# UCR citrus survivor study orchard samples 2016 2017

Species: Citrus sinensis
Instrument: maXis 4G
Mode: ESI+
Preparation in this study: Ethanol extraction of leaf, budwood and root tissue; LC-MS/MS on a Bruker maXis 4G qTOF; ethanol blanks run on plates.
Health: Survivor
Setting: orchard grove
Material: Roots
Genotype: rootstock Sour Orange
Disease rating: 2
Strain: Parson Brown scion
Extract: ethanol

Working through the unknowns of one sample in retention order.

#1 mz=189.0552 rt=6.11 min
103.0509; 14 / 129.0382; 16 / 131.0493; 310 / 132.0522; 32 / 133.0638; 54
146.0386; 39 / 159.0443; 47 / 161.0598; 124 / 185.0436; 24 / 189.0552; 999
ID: Composition C11H9O3+; not identified further. A better scan would help confirm this.
Peak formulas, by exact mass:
189.0552: precursor
161.0598: C10H9O2+
159.0443: C10H7O2+
131.0493: C9H7O+
Candidates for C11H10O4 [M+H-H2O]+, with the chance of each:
8-(hydroxymethyl)-7-methoxy-2H-chromen-2-one, COc1ccc2ccc(=O)oc2c1CO 0.10
not listed 0.90

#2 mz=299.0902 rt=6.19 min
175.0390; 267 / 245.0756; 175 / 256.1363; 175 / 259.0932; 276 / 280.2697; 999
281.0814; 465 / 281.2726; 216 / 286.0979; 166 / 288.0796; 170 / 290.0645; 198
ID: Tentative composition C15H16NaO5+. A better scan would help confirm this. Some main peaks are unassigned, so the spectrum may be mixed.

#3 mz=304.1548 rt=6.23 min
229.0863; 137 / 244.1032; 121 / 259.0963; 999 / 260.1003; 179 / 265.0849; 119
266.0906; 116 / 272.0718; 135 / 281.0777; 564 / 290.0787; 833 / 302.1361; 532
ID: Tentative composition C17H22NO4+. A better scan would help confirm this. Some main peaks are unassigned, so the spectrum may be mixed.

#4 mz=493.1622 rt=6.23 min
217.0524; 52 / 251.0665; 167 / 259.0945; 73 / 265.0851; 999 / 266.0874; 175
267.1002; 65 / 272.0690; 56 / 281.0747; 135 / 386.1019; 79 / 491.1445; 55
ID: Tentative composition C29H26NaO6+. A better scan would help confirm this.

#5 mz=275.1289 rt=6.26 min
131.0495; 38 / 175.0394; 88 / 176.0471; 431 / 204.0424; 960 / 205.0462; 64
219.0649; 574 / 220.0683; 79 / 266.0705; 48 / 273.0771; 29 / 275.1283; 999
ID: Tentatively O-Methylcedrelopsin, COc1cc2ccc(=O)oc2c(CC=C(C)C)c1OC or a related isomer (C16H18O4, [M+H]+). Class: Coumarins and derivatives.
Peak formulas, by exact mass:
275.1283: precursor
219.0649: C12H11O4+
204.0424: C11H8O4+•
176.0471: C10H8O3+•
175.0394: C10H7O3+

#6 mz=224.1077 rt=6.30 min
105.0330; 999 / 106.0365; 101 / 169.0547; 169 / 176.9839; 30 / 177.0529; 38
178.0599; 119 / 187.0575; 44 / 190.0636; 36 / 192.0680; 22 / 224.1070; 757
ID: Tentative composition C15H14NO+.
Peak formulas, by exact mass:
224.1070: precursor
105.0330: C7H5O+

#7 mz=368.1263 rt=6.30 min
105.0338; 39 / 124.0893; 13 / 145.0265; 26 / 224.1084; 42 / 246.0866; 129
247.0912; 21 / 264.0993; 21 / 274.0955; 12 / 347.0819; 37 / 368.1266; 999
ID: Tentative composition C22H19NNaO3+. This ion alone may not settle the call.

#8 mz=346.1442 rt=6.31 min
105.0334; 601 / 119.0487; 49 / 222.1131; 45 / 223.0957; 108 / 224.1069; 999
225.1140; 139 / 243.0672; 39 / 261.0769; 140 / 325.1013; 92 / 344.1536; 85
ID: C22H20NO3+; most likely C22H19NO3 as [M+H]+. No structure assigned.
Peak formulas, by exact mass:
224.1069: C15H14NO+
119.0487: C8H7O+
105.0334: C7H5O+
Candidates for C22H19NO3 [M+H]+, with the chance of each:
(2-benzamido-1-phenylethyl) benzoate, O=C(NCC(OC(=O)c1ccccc1)c1ccccc1)c1ccccc1 0.30
not listed 0.70

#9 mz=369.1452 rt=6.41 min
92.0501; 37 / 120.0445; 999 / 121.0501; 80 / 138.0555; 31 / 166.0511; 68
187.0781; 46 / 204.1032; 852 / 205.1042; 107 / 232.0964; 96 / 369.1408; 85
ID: C20H21N2O5+; most likely C20H20N2O5 as [M+H]+. No structure assigned.
Peak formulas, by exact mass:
232.0964: C13H14NO3+
204.1032: C12H14NO2+
166.0511: C8H8NO3+
120.0445: C7H6NO+

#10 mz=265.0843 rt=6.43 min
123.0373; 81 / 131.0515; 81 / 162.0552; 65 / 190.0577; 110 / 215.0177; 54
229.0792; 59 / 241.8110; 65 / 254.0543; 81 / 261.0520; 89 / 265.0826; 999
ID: Tentative composition C15H14NaO3+. This ion alone may not settle the call.

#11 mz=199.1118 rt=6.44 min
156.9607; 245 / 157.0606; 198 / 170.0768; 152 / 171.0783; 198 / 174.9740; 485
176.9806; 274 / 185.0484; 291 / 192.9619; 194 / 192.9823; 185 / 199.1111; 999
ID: Tentative composition C14H15O+. A better scan would help confirm this. Some main peaks are unassigned, so the spectrum may be mixed.

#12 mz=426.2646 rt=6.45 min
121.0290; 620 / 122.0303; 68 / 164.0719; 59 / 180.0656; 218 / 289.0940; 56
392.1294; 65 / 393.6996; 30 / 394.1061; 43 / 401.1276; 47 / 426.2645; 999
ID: C26H36NO4+; most likely C26H35NO4 as [M+H]+. No structure assigned. A better scan would help confirm this.
Peak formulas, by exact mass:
426.2645: precursor
180.0656: C9H10NO3+
164.0719: C9H10NO2+
121.0290: C7H5O2+

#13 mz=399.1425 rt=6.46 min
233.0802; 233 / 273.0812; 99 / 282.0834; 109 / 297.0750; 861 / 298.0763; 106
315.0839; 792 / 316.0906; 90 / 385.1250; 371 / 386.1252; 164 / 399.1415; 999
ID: C20H24NaO7+; most likely C20H24O7 as [M+Na]+. No structure assigned. A better scan would help confirm this.
Peak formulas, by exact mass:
399.1415: precursor
315.0839: C15H16NaO6+
297.0750: C15H14NaO5+

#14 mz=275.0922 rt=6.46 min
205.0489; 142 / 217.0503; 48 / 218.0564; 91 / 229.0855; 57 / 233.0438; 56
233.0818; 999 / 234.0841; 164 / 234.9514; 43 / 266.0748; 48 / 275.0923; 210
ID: C15H15O5+; most likely C15H14O5 as [M+H]+. No structure assigned. A better scan would help confirm this.
Peak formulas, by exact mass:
275.0923: precursor
233.0818: C13H13O4+
229.0855: C14H13O3+
217.0503: C12H9O4+

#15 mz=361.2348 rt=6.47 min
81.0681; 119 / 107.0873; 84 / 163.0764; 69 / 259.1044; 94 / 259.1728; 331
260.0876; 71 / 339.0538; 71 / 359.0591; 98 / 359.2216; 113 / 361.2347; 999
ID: Tentative composition C20H34NaO4+. A better scan would help confirm this.

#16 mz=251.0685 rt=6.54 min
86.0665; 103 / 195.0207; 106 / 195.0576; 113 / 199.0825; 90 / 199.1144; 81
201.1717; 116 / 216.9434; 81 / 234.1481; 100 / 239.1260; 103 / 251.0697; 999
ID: Composition C14H12NaO3+; not identified further. This ion alone may not settle the call.

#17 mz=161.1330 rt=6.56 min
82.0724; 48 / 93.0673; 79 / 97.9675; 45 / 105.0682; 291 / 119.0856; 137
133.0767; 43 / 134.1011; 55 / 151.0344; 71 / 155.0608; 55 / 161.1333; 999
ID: Composition C12H17+; not identified further. A better scan would help confirm this.

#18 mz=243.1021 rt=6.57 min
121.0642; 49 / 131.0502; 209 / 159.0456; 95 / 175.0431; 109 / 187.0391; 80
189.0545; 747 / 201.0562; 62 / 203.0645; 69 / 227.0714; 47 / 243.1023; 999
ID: Composition C15H15O3+; not identified further. A better scan would help confirm this.
Peak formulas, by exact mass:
243.1023: precursor
227.0714: C14H11O3+
189.0545: C11H9O3+
187.0391: C11H7O3+
131.0502: C9H7O+
121.0642: C8H9O+
Candidates, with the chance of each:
Meranzin, COc1ccc2ccc(=O)oc2c1CC(O)C(C)(C)O as [M+H-2H2O]+ 0.11
Auraptenol, C=C(C)C(O)Cc1c(OC)ccc2ccc(=O)oc12 as [M+H-H2O]+ 0.06
not listed 0.83

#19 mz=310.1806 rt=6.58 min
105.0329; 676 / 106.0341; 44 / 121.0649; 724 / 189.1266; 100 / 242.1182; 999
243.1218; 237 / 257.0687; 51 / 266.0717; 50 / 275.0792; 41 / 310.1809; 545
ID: Tentative composition C20H24NO2+. A better scan would help confirm this.
Peak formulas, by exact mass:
310.1809: precursor
242.1182: C15H16NO2+
121.0649: C8H9O+
105.0329: C7H5O+

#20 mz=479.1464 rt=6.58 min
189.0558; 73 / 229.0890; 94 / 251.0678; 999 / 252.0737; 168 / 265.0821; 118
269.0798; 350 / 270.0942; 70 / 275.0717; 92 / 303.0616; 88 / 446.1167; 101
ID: Tentative composition C28H24NaO6+. A better scan would help confirm this.
Peak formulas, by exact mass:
275.0717: C18H11O3+
269.0798: C14H14NaO4+
251.0678: C14H12NaO3+
189.0558: C11H9O3+

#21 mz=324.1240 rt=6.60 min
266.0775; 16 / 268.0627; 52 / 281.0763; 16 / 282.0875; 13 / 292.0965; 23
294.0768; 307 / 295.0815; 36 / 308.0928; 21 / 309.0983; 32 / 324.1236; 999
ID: Composition C19H18NO4+; not identified further. A better scan would help confirm this.
Peak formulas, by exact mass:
324.1236: precursor
308.0928: C18H14NO4+
294.0768: C17H12NO4+
292.0965: C18H14NO3+

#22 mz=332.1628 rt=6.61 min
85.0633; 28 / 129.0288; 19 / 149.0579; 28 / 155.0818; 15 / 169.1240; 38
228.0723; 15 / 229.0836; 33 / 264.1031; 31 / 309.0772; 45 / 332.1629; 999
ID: Tentative composition C20H23NNaO2+. This ion alone may not settle the call.

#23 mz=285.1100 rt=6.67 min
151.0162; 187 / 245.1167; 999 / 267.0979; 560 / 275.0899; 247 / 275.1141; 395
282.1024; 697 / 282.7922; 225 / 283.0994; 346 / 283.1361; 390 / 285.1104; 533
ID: Tentative composition C15H18NaO4+. A better scan would help confirm this. Some main peaks are unassigned, so the spectrum may be mixed.

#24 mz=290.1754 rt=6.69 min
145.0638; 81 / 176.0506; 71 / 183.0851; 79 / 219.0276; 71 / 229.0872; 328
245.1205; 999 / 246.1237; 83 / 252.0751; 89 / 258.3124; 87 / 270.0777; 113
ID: Composition C17H24NO3+; not identified further. A better scan would help confirm this. Some main peaks are unassigned, so the spectrum may be mixed.

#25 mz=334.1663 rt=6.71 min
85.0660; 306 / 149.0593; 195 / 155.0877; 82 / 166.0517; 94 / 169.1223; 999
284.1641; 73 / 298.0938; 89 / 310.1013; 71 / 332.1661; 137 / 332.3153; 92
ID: Tentative composition C18H24NO5+.
Peak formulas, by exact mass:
169.1223: C10H17O2+
149.0593: C9H9O2+

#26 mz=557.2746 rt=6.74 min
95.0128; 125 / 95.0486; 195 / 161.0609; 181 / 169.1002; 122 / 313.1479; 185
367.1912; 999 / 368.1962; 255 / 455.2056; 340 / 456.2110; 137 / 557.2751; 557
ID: C31H41O9+; most likely C31H40O9 as [M+H]+. No structure assigned. A better scan would help confirm this.
Peak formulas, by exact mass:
557.2751: precursor
367.1912: C23H27O4+
161.0609: C10H9O2+
95.0486: C6H7O+
95.0128: C5H3O2+
Candidates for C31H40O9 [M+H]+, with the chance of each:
CC(C)CC(=O)OC1CC2C(C)(C)OC3CC(=O)OCC32C2CCC3(C)C(c4ccoc4)OC(=O)C4OC43C12C (in silico) 0.12
CC(=O)OC1CC2C(C)(C)C(=O)C3OC(C)(C)OC3C2(C)C2CCC3(C)C(c4ccoc4)OC(=O)C4OC43C12C 0.03
not listed 0.85

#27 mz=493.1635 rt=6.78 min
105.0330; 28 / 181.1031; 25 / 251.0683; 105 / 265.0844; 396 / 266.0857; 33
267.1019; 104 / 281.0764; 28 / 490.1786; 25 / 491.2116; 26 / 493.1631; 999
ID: C29H26NaO6+; most likely C29H26O6 as [M+Na]+. No structure assigned. A better scan would help confirm this.
Peak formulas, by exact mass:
493.1631: precursor
267.1019: C17H15O3+
265.0844: C15H14NaO3+
251.0683: C14H12NaO3+
105.0330: C7H5O+

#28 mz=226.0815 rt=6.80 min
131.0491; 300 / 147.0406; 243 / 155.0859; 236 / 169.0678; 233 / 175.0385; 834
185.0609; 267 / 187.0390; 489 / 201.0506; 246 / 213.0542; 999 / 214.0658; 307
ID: Small ions: 155.0859 C12H11+. No confident formula. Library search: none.

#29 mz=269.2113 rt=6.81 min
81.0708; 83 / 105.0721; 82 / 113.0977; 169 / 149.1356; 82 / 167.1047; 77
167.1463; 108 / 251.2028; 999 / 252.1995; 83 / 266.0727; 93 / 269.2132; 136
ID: Tentative composition C16H29O3+. A better scan would help confirm this.

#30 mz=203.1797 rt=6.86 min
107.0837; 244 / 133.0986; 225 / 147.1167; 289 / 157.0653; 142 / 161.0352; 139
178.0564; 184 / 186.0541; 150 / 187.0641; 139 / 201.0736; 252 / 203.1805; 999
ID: Composition C15H23+; not identified further. A better scan would help confirm this.
